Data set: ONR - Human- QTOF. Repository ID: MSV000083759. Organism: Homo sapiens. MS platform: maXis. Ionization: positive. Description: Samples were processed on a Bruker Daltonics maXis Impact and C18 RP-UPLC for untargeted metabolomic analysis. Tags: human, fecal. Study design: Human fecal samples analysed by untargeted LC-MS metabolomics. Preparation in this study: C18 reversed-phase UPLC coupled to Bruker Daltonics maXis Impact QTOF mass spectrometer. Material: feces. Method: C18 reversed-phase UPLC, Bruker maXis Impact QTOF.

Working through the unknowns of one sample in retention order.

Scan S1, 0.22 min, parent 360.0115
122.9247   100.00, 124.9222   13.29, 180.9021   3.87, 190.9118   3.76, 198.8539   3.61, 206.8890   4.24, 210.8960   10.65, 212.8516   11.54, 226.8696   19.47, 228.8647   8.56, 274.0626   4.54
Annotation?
Likely inorganic or metal-containing ion.

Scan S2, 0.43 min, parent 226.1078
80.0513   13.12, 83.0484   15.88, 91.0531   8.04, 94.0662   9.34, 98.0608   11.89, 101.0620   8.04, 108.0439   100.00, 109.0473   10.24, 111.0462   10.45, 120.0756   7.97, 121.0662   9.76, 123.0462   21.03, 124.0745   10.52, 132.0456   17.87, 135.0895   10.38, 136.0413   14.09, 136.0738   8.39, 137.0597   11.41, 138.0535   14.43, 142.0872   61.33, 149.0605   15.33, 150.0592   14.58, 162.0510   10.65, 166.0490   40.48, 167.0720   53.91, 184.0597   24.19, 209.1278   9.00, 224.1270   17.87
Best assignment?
Likely formula C11H15NO4 ([M+H]+, ion C11H16NO4+).

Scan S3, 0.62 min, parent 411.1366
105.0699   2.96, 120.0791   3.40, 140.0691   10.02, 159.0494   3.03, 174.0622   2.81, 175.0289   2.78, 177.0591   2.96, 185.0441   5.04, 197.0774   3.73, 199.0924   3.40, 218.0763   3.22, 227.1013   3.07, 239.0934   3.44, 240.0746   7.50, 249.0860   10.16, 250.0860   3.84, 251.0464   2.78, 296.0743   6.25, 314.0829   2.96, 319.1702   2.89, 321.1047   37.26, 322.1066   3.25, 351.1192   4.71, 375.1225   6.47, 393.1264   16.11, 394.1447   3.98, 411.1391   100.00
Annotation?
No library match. Formula: undetermined. Precursor loses H2O to 393.1264. By mass alone: 105.0699 C8H9+.

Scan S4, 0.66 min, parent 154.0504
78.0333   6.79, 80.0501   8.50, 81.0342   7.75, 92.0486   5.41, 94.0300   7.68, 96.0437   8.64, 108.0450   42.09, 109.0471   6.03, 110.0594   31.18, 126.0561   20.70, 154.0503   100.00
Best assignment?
Tentative composition C7H8NO3+. This spectrum alone may not be enough to confirm it.
Possible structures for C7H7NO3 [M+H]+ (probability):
  5-Aminosalicylic acid, Nc1ccc(O)c(C(=O)O)c1: 0.15
  none of these: 0.85
Peaks:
  154.0503 C7H8NO3+ precursor
  126.0561 C6H8NO2+ (CO lost)
  110.0594 C6H8NO+ (CO2 lost)
  108.0450 C6H6NO+ (CH2O2 lost)
  96.0437 C5H6NO+ (C2H2O2 lost)
  81.0342 C5H5O+ (C2H3NO2 lost)
  80.0501 C5H6N+ (C2H2O3 lost)
  78.0333 C5H4N+ (C2H4O3 lost)

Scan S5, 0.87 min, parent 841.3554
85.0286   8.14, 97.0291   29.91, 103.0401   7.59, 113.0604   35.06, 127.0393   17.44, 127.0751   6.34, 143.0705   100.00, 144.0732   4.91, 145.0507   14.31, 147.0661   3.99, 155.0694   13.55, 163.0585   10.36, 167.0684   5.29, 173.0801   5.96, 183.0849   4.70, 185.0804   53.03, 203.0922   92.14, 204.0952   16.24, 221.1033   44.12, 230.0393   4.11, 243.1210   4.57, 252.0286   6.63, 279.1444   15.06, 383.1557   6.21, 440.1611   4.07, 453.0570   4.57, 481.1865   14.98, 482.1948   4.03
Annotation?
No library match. Formula: undetermined. By mass alone: 143.0705 C7H11O3+, 127.0393 C6H7O3+, 113.0604 C6H9O2+, 97.0291 C5H5O2+, 85.0286 C4H5O2+.

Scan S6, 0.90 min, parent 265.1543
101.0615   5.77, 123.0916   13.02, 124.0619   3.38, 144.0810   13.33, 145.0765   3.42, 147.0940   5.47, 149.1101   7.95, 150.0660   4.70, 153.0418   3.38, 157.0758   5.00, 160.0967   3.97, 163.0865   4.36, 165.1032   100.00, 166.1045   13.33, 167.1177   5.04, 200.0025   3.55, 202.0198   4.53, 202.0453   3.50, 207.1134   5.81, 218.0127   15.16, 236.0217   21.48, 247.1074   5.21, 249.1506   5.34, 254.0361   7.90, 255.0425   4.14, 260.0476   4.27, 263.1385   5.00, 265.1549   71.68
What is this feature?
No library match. Ranked ion formulas (unconfirmed): C14H21N2O3+ (42% of fragment height). By mass alone: 165.1032 C9H13N2O+, 144.0810 C10H10N+, 123.0916 C7H11N2+.

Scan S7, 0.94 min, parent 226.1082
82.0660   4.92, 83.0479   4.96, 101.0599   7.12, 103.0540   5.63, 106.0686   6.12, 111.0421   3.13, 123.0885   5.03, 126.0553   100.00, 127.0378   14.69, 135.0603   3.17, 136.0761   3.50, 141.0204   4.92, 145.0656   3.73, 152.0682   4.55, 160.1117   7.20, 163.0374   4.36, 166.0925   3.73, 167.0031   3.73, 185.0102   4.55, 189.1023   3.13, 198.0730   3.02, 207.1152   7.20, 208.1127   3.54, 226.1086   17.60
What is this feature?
Likely formula C11H15NO4 ([M+H]+, ion C11H16NO4+). This scan alone may not settle the call.
Possible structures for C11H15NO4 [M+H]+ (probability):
  5-(3-hydroxy-2-methyl-4-oxo-1-pyridinyl)pentanoic acid, Cc1c(O)c(=O)ccn1CCCCC(=O)O: 0.20
  none of these: 0.80
Peaks:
  226.1086 C11H16NO4+ precursor
  126.0553 C6H8NO2+ (C5H8O2 lost)
  103.0540 C8H7+ (C3H9NO4 lost)
  101.0599 C5H9O2+ (C6H7NO2 lost)
  82.0660 C5H8N+ (C6H8O4 lost)

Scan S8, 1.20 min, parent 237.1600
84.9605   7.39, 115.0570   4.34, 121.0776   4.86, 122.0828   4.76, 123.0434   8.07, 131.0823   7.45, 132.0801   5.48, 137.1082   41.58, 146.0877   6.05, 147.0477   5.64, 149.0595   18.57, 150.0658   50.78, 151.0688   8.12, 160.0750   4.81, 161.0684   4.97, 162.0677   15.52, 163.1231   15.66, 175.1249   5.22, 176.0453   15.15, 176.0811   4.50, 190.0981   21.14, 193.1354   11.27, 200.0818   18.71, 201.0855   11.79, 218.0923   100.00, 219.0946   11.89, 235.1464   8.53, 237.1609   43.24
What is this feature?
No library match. Formula: undetermined. By mass alone: 163.1231 C10H15N2+, 137.1082 C8H13N2+.

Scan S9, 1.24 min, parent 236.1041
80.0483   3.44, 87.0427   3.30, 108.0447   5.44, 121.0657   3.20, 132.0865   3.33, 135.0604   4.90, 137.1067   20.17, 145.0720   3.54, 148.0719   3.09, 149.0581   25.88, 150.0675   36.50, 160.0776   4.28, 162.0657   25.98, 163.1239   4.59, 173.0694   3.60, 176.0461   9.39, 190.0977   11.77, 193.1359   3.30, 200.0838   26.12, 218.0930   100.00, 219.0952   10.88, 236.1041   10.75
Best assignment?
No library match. Ranked ion formulas (unconfirmed): C11H14N3O3+ (50% of fragment height). Precursor loses H2O to 218.0930, 2 H2O to 200.0838, CH2O2 to 190.0977. By mass alone: 108.0447 C6H6NO+.

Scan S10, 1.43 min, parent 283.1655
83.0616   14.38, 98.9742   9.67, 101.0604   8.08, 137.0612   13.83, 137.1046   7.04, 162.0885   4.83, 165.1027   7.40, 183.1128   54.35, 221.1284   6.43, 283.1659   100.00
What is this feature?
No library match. Ranked ion formulas (unconfirmed): C14H23N2O4+ (57% of fragment height). By mass alone: 165.1027 C9H13N2O+, 101.0604 C5H9O2+.

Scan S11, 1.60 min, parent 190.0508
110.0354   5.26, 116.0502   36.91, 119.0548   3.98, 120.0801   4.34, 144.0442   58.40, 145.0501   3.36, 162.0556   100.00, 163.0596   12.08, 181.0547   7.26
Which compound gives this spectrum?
[M+H]+ of C10H7NO3, probably Kynurenic acid, O=C(O)c1cc(=O)c2ccccc2[nH]1.
Possible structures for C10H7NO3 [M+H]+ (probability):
  Kynurenic acid, O=C(O)c1cc(=O)c2ccccc2[nH]1: 0.79
  8-hydroxy-2-quinolinecarboxylic acid, O=C(O)c1ccc2cccc(O)c2n1: 0.05
  none of these: 0.16
Peaks:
  162.0556 C9H8NO2+ (CO lost)
  144.0442 C9H6NO+ (CH2O2 lost)
  116.0502 C8H6N+ (C2H2O3 lost)

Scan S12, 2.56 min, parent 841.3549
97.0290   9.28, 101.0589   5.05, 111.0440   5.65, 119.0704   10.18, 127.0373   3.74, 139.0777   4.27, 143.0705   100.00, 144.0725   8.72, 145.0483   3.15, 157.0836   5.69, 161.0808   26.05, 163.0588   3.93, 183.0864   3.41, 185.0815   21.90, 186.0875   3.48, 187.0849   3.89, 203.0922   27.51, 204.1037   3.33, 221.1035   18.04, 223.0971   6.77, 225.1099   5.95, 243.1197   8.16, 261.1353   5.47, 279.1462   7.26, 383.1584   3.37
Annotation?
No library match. Formula: undetermined. By mass alone: 143.0705 C7H11O3+, 119.0704 C5H11O3+, 97.0290 C5H5O2+.

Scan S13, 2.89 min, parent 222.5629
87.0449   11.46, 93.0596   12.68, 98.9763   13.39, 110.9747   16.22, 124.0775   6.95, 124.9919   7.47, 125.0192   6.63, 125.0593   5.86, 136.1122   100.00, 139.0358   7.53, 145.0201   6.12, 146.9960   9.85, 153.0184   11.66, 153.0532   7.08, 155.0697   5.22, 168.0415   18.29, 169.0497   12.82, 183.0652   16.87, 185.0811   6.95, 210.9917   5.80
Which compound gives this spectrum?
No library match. Formula: undetermined.

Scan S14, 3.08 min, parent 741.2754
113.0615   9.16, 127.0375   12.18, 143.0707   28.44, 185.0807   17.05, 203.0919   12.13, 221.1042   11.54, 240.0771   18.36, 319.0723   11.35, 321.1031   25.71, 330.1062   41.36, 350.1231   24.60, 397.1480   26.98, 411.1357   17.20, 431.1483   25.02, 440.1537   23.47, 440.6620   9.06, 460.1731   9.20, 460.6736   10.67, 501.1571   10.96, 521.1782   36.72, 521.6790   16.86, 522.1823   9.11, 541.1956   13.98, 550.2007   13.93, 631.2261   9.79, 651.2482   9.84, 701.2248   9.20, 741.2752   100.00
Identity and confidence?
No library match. Formula: undetermined. By mass alone: 143.0707 C7H11O3+.

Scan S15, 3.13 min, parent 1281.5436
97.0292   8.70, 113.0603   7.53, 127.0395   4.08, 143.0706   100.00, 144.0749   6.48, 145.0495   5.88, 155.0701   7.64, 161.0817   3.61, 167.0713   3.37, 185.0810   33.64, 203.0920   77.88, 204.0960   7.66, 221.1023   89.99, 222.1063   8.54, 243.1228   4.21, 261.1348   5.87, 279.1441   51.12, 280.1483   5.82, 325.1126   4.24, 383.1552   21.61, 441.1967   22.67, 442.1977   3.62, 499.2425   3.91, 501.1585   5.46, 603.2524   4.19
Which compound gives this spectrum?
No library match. Formula: undetermined. By mass alone: 143.0706 C7H11O3+, 113.0603 C6H9O2+, 97.0292 C5H5O2+.
